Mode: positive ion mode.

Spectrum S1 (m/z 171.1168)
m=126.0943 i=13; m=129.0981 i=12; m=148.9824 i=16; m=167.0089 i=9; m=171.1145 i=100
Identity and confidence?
Tentative composition C13H15+. Possibly formed in the source. tR 1.5 min.

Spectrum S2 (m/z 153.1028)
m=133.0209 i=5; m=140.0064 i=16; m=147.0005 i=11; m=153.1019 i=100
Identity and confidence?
Tentative composition C8H13N2O+. This scan alone may not settle the call. tR 3.7 min.

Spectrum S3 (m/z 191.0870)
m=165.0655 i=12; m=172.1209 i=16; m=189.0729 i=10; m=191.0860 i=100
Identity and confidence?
Tentative composition C15H11+. Possibly formed in the source. tR 4.1 min.

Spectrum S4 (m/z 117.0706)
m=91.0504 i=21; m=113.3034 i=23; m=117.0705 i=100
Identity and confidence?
Tentative composition C9H9+. Possibly formed in the source. tR 4.1 min.

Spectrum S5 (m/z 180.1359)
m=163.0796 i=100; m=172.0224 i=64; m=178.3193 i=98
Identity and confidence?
Tentative composition C9H19NNaO+. This ion alone may not settle the call. Much of the strong signal is not assigned to this ion. tR 4.4 min.

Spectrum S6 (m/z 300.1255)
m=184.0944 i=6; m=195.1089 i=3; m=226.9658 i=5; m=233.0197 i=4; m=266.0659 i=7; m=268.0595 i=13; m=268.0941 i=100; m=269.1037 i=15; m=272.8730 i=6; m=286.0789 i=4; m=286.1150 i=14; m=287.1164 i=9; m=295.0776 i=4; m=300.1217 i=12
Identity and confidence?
Ion C17H18NO4+, likely [M+H]+ of C17H17NO4; structure open. This scan alone may not settle the call. Estimated probability 0.81. tR 4.7 min.
Structure candidates for C17H17NO4 [M+H]+, most likely first: COC(=O)c1cc2cc3c4c(c2oc1=O)CCCN4CCC3 (in silico) 0.17; other 0.83
Peak assignments: m/z 184.0944 C9H14NO3+ (C8H4O lost); m/z 268.0941 C16H14NO3+ (CH4O lost); m/z 300.1217 C17H18NO4+ precursor

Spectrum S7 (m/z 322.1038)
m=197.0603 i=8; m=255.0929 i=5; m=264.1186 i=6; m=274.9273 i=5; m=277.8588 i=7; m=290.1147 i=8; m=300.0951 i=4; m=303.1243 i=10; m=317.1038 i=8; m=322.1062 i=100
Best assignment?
Ion formula C17H17NNaO4+; adduct and structure open. This ion alone may not settle the call. tR 4.7 min.

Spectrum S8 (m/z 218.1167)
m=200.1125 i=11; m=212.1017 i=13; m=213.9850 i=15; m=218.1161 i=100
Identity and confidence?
Tentative composition C13H16NO2+. tR 5.1 min.

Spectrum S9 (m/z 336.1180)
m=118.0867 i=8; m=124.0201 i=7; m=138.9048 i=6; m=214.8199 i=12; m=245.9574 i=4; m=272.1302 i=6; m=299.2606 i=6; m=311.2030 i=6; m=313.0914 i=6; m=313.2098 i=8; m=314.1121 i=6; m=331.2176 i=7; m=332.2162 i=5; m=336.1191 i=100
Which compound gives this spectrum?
Ion formula C18H19NNaO4+; adduct and structure open. This ion alone may not settle the call. tR 5.6 min.

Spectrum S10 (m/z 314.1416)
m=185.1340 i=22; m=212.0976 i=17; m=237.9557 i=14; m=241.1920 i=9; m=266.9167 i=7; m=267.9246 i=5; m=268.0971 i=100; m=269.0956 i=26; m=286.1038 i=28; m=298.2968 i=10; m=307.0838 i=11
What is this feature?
Tentative composition C18H20NO4+. This scan alone may not settle the call. Estimated probability 0.65. tR 6.1 min.
Structure candidates for C18H19NO4 [M+H]+, most likely first: Coumarin 314, CCOC(=O)c1cc2cc3c4c(c2oc1=O)CCCN4CCC3 0.34; other 0.66
Peak assignments: m/z 185.1340 C14H17+ (C4H3NO4 lost); m/z 268.0971 C16H14NO3+ (C2H6O lost); m/z 286.1038 C16H16NO4+ (C2H4 lost)

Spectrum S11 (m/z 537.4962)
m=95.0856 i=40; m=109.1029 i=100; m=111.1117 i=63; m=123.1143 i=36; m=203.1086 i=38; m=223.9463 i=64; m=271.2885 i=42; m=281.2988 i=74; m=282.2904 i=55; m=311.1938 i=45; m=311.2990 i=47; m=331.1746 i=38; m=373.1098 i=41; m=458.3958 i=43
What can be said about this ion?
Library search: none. No confident formula. Fragments with one fitting formula: 109.1029 C8H13+. tR 8.7 min.

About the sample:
Acquired on: maXis
Preparation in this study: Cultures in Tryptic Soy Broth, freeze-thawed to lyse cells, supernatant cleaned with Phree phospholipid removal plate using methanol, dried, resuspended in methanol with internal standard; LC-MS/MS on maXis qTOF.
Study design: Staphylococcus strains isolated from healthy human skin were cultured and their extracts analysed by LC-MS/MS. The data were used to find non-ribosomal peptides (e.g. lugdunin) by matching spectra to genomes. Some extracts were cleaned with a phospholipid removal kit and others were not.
Run type: pooled QC
Dataset: Staphylococcus healthy skin isolates
MassIVE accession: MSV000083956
